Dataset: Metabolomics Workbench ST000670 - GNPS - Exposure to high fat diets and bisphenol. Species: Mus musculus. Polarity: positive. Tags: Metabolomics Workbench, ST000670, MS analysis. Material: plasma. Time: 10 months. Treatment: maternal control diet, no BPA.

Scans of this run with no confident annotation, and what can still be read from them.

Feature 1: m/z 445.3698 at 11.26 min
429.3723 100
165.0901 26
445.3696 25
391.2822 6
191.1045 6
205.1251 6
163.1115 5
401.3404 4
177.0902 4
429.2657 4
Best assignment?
Tentative composition C29H49O3+. A better scan would help confirm this.

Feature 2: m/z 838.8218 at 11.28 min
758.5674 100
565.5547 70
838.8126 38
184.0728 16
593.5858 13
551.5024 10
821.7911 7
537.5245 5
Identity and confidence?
Composition C53H108NO5+; not identified further.

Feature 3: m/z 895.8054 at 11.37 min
895.8099 100 C57H108NaO5+ precursor
593.5873 16 C39H77O3+
890.8559 12
617.5870 10
575.5022 3
589.5577 2 C39H73O3+
873.8258 2
591.5677 1
619.6022 1
603.5303 1
Best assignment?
Tentative composition C57H108NaO5+.

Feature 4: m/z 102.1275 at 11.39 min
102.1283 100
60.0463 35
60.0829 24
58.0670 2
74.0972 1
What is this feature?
Tentative composition C6H16N+.

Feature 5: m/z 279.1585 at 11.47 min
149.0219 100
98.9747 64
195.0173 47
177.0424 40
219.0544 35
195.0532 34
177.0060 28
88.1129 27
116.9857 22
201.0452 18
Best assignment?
Composition C16H23O4+; not identified further. Much of the strong signal is not assigned to this ion.

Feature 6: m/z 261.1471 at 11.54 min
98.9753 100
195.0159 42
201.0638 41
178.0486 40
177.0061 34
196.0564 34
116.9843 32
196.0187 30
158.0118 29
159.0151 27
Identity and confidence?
Tentative composition C16H21O3+. Another ion of the same compound would help confirm this.

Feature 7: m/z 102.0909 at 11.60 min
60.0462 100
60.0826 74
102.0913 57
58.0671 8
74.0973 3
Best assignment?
Tentative composition C5H12NO+.

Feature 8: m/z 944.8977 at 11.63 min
944.9008 100 C61H118NO5+ precursor
647.6339 78 C43H83O3+
645.6176 38 C43H81O3+
927.8745 17 C61H115O5+ (NH3 lost)
671.6332 13 C45H83O3+
643.6027 10 C43H79O3+
601.5178 8
617.5858 7 C41H77O3+
603.5345 4 C39H71O4+
369.3514 4 C27H45+
Which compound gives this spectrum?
Tentative composition C61H118NO5+.

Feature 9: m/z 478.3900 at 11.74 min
88.1130 100 C5H14N+
478.3874 36 C29H52NO4+ precursor
413.2650 17
What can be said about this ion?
Tentative composition C29H52NO4+.

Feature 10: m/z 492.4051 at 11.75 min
102.1283 100 C6H16N+
492.4029 21 C30H54NO4+ precursor
478.3882 21 C29H52NO4+ (CH2 lost)
475.2943 5
363.1722 3
Annotation?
Tentative composition C30H54NO4+.

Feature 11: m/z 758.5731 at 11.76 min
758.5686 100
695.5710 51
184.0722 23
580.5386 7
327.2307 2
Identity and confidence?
Tentative composition C42H81NO8P+.

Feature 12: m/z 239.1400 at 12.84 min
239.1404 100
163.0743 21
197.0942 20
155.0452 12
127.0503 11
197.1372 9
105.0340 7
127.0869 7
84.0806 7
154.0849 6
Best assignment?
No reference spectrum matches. No confident formula. Mass differences fit C3H6 to 197.0942. Low-mass fragments fit 84.0806 C5H10N+.

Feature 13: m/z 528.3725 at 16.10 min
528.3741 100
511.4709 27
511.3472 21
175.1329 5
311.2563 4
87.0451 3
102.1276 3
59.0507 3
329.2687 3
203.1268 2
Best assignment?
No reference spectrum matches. No confident formula. Mass differences fit NH3 to 511.3472. Low-mass fragments fit 102.1276 C6H16N+, 87.0451 C4H7O2+.

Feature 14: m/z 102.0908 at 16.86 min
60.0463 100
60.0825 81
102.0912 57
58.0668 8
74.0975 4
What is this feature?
Tentative composition C5H12NO+.

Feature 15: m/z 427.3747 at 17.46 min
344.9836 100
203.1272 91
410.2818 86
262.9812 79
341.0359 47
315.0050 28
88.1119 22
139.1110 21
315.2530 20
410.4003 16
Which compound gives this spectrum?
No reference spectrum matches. No confident formula. Low-mass fragments fit 88.1119 C5H14N+.
